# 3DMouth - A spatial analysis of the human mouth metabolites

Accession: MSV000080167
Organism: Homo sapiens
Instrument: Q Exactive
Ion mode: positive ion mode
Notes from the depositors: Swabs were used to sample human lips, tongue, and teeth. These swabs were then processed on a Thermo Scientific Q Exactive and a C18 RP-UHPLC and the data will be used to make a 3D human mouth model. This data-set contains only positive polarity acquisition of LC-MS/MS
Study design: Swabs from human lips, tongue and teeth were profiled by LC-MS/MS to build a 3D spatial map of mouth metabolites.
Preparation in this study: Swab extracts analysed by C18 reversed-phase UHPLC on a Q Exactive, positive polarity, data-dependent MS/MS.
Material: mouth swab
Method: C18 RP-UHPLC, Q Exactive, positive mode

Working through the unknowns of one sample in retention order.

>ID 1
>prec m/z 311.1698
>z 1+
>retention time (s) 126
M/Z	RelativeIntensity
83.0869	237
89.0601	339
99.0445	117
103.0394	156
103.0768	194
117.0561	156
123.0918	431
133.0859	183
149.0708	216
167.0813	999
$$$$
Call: Tentative composition C13H27O8+. Some main peaks are unassigned, so the spectrum may be mixed.

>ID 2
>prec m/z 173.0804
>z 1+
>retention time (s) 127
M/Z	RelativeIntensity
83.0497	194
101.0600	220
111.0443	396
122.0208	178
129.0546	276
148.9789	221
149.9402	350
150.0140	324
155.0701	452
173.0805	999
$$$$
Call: Ion formula C8H13O4+; adduct and structure open. Possibly formed in the source.

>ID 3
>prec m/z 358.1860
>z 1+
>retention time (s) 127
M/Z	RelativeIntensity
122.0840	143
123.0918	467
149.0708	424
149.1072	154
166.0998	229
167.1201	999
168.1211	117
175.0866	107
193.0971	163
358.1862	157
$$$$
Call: Likely formula C18H23N5O3 ([M+H]+, ion C18H24N5O3+).

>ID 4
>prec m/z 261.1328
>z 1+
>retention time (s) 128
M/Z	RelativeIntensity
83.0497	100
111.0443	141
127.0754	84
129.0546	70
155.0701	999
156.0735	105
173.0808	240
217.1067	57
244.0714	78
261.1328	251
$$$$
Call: Tentative composition C12H21O6+.
Ranked candidates for C12H20O6 [M+H]+: 0.48 1,4,7,10-tetraoxacyclohexadecane-11,16-dione, O=C1CCCCC(=O)OCCOCCOCCO1; 0.52 not listed

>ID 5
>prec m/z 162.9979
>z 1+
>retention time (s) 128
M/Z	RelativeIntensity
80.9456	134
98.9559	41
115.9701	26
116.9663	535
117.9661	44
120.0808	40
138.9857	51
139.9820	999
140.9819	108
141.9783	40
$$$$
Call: Likely inorganic or metal-containing ion.

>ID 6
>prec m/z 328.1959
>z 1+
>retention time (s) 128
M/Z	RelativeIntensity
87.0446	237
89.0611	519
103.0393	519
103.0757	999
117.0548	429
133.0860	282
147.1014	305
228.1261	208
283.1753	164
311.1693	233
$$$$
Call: Mass differences fit NH3 to 311.1693, CH3NO to 283.1753. Likely formula C13H26O8 ([M+NH4]+, ion C13H30NO8+).

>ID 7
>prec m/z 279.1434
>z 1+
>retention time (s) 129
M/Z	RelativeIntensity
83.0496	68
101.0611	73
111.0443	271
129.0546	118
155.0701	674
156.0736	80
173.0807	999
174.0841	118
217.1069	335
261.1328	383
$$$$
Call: Mass differences fit H2O to 261.1328. [M+H]+ of C12H22O7; a weak lead is O=C(CCCCC(=O)OCCOCCO)OCCO or something close to it.
Ranked candidates for C12H22O7 [M+H]+: 0.27 O=C(CCCCC(=O)OCCOCCO)OCCO; 0.03 6-[2-[2-(2-hydroxyethoxy)ethoxy]ethoxy]-6-oxohexanoic acid, O=C(O)CCCCC(=O)OCCOCCOCCO; 0.70 not listed

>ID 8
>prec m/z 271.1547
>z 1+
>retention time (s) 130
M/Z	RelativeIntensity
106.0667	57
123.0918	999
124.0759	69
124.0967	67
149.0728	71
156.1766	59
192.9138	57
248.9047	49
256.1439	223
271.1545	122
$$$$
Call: Tentative composition C15H19N4O+.
Ranked candidates for C15H18N4O [M+H]+: 0.23 1,3-bis(5-amino-2-methylphenyl)urea, Cc1ccc(N)cc1NC(=O)Nc1cc(N)ccc1C; 0.07 1,3-bis(3-amino-4-methylphenyl)urea, Cc1ccc(NC(=O)Nc2ccc(C)c(N)c2)cc1N; 0.70 not listed

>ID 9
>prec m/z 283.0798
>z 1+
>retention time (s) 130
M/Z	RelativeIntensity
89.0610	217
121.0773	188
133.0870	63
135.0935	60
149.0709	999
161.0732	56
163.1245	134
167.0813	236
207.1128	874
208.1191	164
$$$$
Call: Small ions: 89.0610 C4H9O2+. Commonly read as 89.0610 (polyethylene glycol unit), though other structures fit. Formula: undetermined. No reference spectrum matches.

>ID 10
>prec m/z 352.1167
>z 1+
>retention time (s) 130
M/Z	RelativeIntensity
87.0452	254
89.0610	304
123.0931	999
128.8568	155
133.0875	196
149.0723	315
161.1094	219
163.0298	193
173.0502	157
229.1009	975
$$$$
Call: Small ions: 123.0931 C7H11N2+, 89.0610 C4H9O2+, 87.0452 C4H7O2+. Commonly read as 89.0610 (polyethylene glycol unit), though other structures fit. Formula candidates: C12H22N3O7S+ 0.14; C14H19N5O4P+ 0.11. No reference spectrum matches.

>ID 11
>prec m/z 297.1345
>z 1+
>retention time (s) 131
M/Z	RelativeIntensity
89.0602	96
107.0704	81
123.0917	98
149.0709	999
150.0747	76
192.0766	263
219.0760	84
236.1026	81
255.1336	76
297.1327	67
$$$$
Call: Tentative composition C16H17N4O2+. This ion alone may not settle the call.

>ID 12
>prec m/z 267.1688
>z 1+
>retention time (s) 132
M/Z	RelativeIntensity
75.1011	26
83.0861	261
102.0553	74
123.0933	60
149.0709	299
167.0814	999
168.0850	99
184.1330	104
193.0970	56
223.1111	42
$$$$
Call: Tentative composition C14H23N2O3+.

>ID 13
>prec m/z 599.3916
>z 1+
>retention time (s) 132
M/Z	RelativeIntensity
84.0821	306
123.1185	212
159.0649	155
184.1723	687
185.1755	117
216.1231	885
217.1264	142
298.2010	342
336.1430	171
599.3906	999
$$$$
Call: Tentative composition C31H55N2O9+.

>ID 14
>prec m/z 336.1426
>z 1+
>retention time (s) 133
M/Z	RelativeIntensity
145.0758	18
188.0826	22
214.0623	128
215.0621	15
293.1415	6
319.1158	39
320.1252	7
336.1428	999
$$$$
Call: Mass differences fit NH3 to 319.1158. Likely formula C16H19N5O2 ([M+Na]+, ion C16H19N5NaO2+).

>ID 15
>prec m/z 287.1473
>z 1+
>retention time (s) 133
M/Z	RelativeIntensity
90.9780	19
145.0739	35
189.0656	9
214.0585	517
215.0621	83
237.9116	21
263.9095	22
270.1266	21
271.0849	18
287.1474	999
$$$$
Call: Tentative composition C13H20N4NaO2+. This ion alone may not settle the call.

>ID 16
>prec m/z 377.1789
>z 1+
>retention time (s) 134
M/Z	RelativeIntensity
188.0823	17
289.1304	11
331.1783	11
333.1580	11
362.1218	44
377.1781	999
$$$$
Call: Ion formula C15H30NaO9+; adduct and structure open. This ion alone may not settle the call.

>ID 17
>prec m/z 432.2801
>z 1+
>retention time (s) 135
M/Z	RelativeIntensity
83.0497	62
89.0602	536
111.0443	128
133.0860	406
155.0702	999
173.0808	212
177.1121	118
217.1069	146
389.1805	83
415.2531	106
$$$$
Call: Mass differences fit NH3 to 415.2531. Tentatively Nonaethylene glycol, OCCOCCOCCOCCOCCOCCOCCOCCOCCO (C18H38O10, [M+NH4]+).
Ranked candidates for C18H38O10 [M+NH4]+: 0.59 Nonaethylene glycol, OCCOCCOCCOCCOCCOCCOCCOCCOCCO; 0.41 not listed

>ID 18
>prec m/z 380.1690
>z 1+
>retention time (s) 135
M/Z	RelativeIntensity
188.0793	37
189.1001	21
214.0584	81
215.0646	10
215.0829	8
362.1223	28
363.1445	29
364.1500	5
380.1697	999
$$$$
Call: Mass differences fit NH3 to 363.1445. Likely formula C18H23N5O3 ([M+Na]+, ion C18H23N5NaO3+). This ion alone may not settle the call.

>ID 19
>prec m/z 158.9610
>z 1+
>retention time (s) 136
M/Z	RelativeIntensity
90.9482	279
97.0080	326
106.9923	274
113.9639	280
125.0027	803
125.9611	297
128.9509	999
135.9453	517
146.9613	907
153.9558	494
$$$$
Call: Likely inorganic or metal-containing ion.

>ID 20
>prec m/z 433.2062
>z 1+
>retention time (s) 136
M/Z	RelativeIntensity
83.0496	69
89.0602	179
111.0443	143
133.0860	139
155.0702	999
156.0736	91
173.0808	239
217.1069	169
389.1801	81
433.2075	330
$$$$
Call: [M+H]+ of C20H32O10; a weak lead is 1,4,7,14,17,20-hexaoxacyclohexacosane-8,13,21,26-tetrone, O=C1CCCCC(=O)OCCOCCOC(=O)CCCCC(=O)OCCOCCO1 or something close to it.
Ranked candidates for C20H32O10 [M+H]+: 0.33 1,4,7,14,17,20-hexaoxacyclohexacosane-8,13,21,26-tetrone, O=C1CCCCC(=O)OCCOCCOC(=O)CCCCC(=O)OCCOCCO1; 0.67 not listed

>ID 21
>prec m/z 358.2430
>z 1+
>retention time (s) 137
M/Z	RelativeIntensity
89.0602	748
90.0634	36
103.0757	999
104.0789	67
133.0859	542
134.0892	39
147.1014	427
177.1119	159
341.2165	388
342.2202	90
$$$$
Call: Mass differences fit NH3 to 341.2165. Likely COCCOCCOCCOCCOCCOCCOCCO (C15H32O8, [M+NH4]+).
Ranked candidates for C15H32O8 [M+NH4]+: 0.76 COCCOCCOCCOCCOCCOCCOCCO; 0.24 not listed

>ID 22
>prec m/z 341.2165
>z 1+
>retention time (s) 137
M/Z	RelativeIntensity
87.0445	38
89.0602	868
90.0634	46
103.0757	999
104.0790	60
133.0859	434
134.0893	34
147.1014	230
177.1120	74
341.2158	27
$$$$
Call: [M+H]+ of C15H32O8; a weak lead is COCCOCCOCCOCCOCCOCCOCCO or something close to it.
Ranked candidates for C15H32O8 [M+H]+: 0.41 COCCOCCOCCOCCOCCOCCOCCO; 0.59 not listed

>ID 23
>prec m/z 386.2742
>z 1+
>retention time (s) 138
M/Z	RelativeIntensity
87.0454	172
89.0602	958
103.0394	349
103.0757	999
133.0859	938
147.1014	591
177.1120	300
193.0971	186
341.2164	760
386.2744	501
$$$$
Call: Mass differences fit C2H7N to 341.2164. Tentative composition C17H40NO8+.

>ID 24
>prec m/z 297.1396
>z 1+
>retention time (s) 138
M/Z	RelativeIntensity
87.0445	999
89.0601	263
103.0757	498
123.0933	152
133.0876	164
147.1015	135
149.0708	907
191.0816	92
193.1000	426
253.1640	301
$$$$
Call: The ion at 149.0708 would be the monomer if this is a proton-bound dimer. Small ions: 123.0933 C7H11N2+, 89.0601 C4H9O2+, 87.0445 C4H7O2+. Commonly read as 89.0601 (polyethylene glycol unit), though other structures fit. Formula: undetermined. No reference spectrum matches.

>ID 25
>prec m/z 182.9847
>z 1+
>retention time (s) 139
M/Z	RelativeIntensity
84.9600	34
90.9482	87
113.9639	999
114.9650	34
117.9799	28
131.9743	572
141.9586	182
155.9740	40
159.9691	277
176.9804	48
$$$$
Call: Likely inorganic or metal-containing ion.

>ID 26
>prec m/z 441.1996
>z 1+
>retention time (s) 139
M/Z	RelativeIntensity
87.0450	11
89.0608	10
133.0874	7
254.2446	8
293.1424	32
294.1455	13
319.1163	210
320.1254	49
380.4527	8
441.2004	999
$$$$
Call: Likely formula C23H26N6O2 ([M+Na]+, ion C23H26N6NaO2+). This ion alone may not settle the call.

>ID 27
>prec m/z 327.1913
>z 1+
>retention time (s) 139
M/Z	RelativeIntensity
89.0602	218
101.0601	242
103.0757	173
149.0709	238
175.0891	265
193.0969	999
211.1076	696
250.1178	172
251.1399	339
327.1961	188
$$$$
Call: Small ions: 89.0602 C4H9O2+. Commonly read as 89.0602 (polyethylene glycol unit), though other structures fit. Formula candidates: C16H27N2O5+ 0.45. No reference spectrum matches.

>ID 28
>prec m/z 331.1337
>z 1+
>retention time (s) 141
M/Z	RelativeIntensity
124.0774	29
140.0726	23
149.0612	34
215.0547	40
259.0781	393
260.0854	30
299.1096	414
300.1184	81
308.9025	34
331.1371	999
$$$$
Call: Mass differences fit CH4O to 299.1096. Small ions: 124.0774 C7H10NO+. Formula: undetermined. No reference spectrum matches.

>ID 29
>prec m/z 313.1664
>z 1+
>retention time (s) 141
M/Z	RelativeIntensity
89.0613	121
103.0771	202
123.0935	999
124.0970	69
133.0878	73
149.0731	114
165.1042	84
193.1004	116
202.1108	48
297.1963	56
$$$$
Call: Small ions: 123.0935 C7H11N2+, 103.0771 C5H11O2+, 89.0613 C4H9O2+. Formula candidates: C15H26N2O3P+ 0.08. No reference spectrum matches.

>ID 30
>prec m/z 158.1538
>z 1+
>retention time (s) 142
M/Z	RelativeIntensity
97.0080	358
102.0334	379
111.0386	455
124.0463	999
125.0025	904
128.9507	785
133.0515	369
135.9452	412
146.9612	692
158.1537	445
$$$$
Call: Likely formula C9H19NO ([M+H]+, ion C9H20NO+). Some main peaks are unassigned, so the spectrum may be mixed.

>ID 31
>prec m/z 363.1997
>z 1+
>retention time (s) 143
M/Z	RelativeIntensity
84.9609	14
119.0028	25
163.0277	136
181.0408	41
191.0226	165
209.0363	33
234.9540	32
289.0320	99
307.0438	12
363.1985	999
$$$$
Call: Ion formula C15H32NaO8+; adduct and structure open. This ion alone may not settle the call.

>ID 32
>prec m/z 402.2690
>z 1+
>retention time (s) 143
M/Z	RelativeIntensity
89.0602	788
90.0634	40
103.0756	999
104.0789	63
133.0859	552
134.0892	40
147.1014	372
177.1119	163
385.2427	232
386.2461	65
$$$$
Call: Mass differences fit NH3 to 385.2427. Likely COCCOCCOCCOCCOCCOCCOCCOCCO (C17H36O9, [M+NH4]+).
Ranked candidates for C17H36O9 [M+NH4]+: 0.77 COCCOCCOCCOCCOCCOCCOCCOCCO; 0.23 not listed

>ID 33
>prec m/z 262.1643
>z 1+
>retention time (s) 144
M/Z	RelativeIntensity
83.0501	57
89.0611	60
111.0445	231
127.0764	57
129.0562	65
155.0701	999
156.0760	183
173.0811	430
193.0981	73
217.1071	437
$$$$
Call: Mass differences fit C2H7N to 217.1071. Tentative composition C12H24NO5+. This scan alone may not settle the call.

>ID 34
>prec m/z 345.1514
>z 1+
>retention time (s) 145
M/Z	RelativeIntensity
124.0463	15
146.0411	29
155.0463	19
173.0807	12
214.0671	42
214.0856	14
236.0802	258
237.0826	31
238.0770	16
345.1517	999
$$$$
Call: Tentative composition C14H26NaO8+. This scan alone may not settle the call.
